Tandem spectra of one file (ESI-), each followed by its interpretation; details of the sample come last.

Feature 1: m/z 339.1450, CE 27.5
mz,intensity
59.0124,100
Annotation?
Likely formula C17H24O7 ([M-H]-, ion C17H23O7-).

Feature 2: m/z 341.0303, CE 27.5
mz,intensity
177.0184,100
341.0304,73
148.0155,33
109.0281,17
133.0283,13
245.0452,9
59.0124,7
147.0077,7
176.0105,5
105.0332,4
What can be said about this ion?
Tentative composition C17H9O8-.

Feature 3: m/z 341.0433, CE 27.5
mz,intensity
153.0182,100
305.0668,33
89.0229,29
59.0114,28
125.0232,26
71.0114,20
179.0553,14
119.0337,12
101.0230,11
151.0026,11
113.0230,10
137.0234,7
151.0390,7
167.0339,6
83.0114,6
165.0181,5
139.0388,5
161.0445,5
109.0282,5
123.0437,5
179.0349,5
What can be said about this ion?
Likely formula C15H14O7 ([M+Cl]-, ion C15H14ClO7-).

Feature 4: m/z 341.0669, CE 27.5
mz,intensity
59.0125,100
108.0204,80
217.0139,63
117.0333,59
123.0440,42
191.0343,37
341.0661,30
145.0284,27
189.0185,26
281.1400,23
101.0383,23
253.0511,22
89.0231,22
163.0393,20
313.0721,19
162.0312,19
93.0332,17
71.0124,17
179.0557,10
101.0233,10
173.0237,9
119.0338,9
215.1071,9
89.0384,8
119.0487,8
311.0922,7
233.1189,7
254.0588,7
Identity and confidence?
Likely formula C18H14O7 ([M-H]-, ion C18H13O7-).

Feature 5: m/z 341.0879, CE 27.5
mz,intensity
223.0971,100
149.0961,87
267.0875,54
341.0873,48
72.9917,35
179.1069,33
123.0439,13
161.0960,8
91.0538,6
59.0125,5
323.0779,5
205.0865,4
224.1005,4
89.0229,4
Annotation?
Tentative composition C15H17O9-.

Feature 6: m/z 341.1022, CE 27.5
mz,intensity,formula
341.1033,100,C19H17O6- (precursor)
326.0796,91,C18H14O6-•
266.0584,48,C16H10O4-•
267.0657,30,C16H11O4- loss of C3H6O2
239.0711,18,C15H11O3-
59.0124,17,
281.0816,14,C17H13O4- loss of C2H4O2
239.0347,10,
89.0229,7,
311.0564,7,C17H11O6- loss of C2H6
267.1022,7,C17H15O3- loss of C2H2O3
71.0124,6,
327.0835,6,
179.0554,5,
237.0552,5,C15H9O3-
269.0461,4,C15H9O5- loss of C4H8O
299.0547,4,
Which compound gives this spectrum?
Tentative composition C19H17O6-. Confidence 0.90.

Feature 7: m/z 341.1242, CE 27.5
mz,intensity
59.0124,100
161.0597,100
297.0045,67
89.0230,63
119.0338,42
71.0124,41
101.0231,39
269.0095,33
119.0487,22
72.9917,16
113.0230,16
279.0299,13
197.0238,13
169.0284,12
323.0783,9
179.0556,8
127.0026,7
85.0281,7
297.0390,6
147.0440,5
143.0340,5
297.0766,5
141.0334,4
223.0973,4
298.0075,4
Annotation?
Likely formula C16H22O8 ([M-H]-, ion C16H21O8-).

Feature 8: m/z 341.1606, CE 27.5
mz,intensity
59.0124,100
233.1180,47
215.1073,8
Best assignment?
Likely formula C17H26O7 ([M-H]-, ion C17H25O7-).

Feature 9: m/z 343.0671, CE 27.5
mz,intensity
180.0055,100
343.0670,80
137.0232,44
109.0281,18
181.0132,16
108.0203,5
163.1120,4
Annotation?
Likely formula C14H16O10 ([M-H]-, ion C14H15O10-).

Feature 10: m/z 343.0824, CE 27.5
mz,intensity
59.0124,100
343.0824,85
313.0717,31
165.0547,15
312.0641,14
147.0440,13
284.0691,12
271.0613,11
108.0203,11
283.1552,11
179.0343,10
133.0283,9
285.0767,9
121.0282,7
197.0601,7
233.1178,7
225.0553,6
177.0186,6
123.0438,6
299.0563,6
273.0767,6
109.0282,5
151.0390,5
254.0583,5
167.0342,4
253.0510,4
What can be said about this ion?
The ion is C18H15O7-.

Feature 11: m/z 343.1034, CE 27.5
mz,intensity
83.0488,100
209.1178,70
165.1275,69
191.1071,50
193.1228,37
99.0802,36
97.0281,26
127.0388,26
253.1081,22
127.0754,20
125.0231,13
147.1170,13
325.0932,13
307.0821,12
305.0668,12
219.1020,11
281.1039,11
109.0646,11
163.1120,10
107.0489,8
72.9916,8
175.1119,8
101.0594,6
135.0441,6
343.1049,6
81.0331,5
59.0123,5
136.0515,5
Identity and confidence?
Likely formula C15H20O9 ([M-H]-, ion C15H19O9-).

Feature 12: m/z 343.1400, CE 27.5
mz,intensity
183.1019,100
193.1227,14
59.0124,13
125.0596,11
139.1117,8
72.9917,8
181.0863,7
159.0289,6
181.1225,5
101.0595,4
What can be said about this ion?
Likely formula C16H24O8 ([M-H]-, ion C16H23O8-).

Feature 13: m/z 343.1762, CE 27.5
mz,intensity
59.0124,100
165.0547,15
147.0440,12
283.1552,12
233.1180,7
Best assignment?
The ion is C17H27O7-.

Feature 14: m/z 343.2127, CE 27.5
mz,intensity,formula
343.2126,100,C18H31O6- (precursor)
59.0124,59,
283.1916,52,C16H27O4- loss of C2H4O2
221.1907,46,C15H25O-
265.1810,27,C16H25O3- loss of C2H6O3
301.2019,6,C16H29O5- loss of C2H2O
325.2024,4,C18H29O5- loss of H2O
284.1940,3,
57.0332,3,
222.1941,3,
239.2019,3,C15H27O2-
Which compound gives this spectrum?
The ion is C18H31O6-. Confidence 0.98.

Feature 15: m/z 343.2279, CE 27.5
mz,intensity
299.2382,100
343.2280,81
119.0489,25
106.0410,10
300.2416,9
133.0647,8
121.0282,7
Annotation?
Mass differences fit CO2 to 299.2382. Small ions: 106.0410 C5H4N3-.

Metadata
Source given for the study: Ginkgo biloba
Instrument: Q Exactive
Data set: Reference metabolome of Ginkgo biloba, several tissues, redundant spectra removed
